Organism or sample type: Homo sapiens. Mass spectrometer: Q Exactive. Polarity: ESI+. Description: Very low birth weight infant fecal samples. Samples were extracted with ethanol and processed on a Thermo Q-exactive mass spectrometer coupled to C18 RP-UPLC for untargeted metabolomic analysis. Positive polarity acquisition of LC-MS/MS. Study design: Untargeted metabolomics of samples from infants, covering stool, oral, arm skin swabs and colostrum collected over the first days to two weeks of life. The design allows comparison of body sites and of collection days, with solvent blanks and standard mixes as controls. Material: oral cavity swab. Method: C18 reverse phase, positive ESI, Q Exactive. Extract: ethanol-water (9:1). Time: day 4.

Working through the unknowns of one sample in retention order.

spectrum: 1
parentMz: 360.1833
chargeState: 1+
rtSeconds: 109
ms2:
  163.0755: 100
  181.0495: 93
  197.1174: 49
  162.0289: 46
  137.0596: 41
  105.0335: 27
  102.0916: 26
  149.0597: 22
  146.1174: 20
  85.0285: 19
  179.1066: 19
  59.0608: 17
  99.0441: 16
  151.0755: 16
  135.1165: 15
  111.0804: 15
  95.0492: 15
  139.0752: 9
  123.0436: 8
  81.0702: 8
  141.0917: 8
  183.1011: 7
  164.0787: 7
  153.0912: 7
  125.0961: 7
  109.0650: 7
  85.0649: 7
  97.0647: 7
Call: Ion formula probably C20H26NO5+. This scan alone may not settle the call.
Peak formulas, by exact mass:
  m/z 81.0702 C6H9+
  m/z 85.0285 C4H5O2+
  m/z 85.0649 C5H9O+
  m/z 95.0492 C6H7O+
  m/z 97.0647 C6H9O+
  m/z 99.0441 C5H7O2+
  m/z 105.0335 C7H5O+
  m/z 109.0650 C7H9O+
  m/z 111.0804 C7H11O+
  m/z 123.0436 C7H7O2+
  m/z 125.0961 C8H13O+
  m/z 135.1165 C10H15+
  m/z 137.0596 C8H9O2+
  m/z 139.0752 C8H11O2+
  m/z 141.0917 C8H13O2+
  m/z 149.0597 C9H9O2+
  m/z 151.0755 C9H11O2+
  m/z 153.0912 C9H13O2+
  m/z 163.0755 C10H11O2+
  m/z 179.1066 C11H15O2+
  m/z 181.0495 C9H9O4+
  m/z 183.1011 C10H15O3+
  m/z 197.1174 C11H17O3+

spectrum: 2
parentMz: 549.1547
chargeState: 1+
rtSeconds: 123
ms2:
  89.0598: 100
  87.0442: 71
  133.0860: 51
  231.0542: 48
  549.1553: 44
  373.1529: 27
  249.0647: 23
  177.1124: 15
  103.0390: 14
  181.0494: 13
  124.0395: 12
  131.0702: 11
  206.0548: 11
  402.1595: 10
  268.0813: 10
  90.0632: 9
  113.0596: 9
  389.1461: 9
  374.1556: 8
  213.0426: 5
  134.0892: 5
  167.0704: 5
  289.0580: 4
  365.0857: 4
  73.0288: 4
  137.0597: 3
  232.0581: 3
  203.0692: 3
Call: Small ions: 103.0390 C4H7O3+, 89.0598 C4H9O2+, 87.0442 C4H7O2+. No confident formula. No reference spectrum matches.

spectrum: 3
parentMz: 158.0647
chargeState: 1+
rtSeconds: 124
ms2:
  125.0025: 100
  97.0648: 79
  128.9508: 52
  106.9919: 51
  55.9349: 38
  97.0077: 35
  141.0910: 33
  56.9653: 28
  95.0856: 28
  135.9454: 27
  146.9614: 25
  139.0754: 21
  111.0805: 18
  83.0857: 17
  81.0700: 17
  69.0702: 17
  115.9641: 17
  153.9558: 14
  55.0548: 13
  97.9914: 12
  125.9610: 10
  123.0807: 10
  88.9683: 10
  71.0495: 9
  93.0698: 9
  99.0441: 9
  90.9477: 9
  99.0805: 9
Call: Small ions: 95.0856 C7H11+, 93.0698 C7H9+, 83.0857 C6H11+, 81.0700 C6H9+, 69.0702 C5H9+, 55.0548 C4H7+. No confident formula. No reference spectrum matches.

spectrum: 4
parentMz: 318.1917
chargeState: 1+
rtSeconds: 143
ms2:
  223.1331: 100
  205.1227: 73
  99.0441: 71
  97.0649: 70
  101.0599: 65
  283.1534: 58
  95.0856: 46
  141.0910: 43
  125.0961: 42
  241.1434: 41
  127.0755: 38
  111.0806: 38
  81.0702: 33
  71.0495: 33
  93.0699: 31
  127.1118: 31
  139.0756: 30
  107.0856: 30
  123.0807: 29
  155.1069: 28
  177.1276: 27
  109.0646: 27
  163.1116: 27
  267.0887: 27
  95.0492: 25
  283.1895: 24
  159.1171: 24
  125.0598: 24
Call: Ion formula probably C15H28NO6+.
Peak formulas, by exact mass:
  m/z 71.0495 C4H7O+
  m/z 81.0702 C6H9+
  m/z 93.0699 C7H9+
  m/z 95.0492 C6H7O+
  m/z 95.0856 C7H11+
  m/z 97.0649 C6H9O+
  m/z 99.0441 C5H7O2+
  m/z 101.0599 C5H9O2+
  m/z 107.0856 C8H11+
  m/z 109.0646 C7H9O+
  m/z 111.0806 C7H11O+
  m/z 123.0807 C8H11O+
  m/z 125.0598 C7H9O2+
  m/z 125.0961 C8H13O+
  m/z 127.0755 C7H11O2+
  m/z 127.1118 C8H15O+
  m/z 139.0756 C8H11O2+
  m/z 141.0910 C8H13O2+
  m/z 155.1069 C9H15O2+
  m/z 159.1171 C12H15+
  m/z 163.1116 C11H15O+
  m/z 177.1276 C12H17O+
  m/z 205.1227 C13H17O2+
  m/z 223.1331 C13H19O3+ (loss of C2H9NO3)
  m/z 241.1434 C13H21O4+ (loss of C2H7NO2)
  m/z 283.1534 C15H23O5+ (loss of H2O + NH3)

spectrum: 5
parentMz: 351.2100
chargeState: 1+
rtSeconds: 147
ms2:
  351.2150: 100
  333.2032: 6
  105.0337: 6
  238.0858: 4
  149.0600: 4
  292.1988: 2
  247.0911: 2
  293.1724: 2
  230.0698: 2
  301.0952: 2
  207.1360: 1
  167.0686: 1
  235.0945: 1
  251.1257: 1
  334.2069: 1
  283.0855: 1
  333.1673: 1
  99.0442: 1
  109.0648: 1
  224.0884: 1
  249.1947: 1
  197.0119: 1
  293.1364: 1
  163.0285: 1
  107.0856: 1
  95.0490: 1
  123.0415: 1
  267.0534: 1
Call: Small ions: 107.0856 C8H11+. No confident formula. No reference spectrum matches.

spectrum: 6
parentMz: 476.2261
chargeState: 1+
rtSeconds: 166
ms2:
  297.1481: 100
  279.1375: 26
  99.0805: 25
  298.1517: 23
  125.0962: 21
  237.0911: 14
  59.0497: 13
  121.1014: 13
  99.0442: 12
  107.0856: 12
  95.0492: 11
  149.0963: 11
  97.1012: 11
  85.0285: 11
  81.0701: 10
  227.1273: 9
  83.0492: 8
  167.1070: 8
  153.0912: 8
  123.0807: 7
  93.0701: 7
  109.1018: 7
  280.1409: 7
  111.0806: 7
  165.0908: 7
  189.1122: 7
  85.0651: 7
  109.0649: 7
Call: Small ions: 121.1014 C9H13+, 109.1018 C8H13+, 107.0856 C8H11+, 97.1012 C7H13+, 93.0701 C7H9+, 85.0285 C4H5O2+, 81.0701 C6H9+, 59.0497 C3H7O+. Ranked ion formulas (unconfirmed): C25H34NO8+, score 0.25. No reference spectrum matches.

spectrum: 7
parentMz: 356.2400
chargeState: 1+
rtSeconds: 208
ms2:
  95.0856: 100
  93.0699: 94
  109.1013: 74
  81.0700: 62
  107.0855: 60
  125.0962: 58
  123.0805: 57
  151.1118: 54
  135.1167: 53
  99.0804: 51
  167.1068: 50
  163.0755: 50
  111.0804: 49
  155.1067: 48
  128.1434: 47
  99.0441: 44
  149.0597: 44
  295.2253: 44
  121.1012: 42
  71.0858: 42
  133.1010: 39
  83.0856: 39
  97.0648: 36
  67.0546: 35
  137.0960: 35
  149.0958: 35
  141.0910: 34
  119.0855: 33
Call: Small ions: 135.1167 C10H15+, 133.1010 C10H13+, 128.1434 C8H18N+, 121.1012 C9H13+, 119.0855 C9H11+, 109.1013 C8H13+, 107.0855 C8H11+, 95.0856 C7H11+, 93.0699 C7H9+, 83.0856 C6H11+, 81.0700 C6H9+, 71.0858 C5H11+, 67.0546 C5H7+. No confident formula. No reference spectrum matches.

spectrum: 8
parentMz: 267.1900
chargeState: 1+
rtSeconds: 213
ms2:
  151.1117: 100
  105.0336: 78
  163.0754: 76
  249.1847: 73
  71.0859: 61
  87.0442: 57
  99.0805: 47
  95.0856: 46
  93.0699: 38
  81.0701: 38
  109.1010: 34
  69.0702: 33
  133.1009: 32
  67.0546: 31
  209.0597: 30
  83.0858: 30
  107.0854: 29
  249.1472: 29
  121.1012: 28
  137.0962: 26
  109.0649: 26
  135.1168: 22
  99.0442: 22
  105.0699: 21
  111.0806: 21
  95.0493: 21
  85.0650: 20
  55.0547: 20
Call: Small ions: 135.1168 C10H15+, 133.1009 C10H13+, 121.1012 C9H13+, 109.1010 C8H13+, 107.0854 C8H11+, 105.0699 C8H9+, 95.0856 C7H11+, 93.0699 C7H9+, 83.0858 C6H11+, 81.0701 C6H9+, 71.0859 C5H11+, 69.0702 C5H9+, 67.0546 C5H7+, 55.0547 C4H7+. No confident formula. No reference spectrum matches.
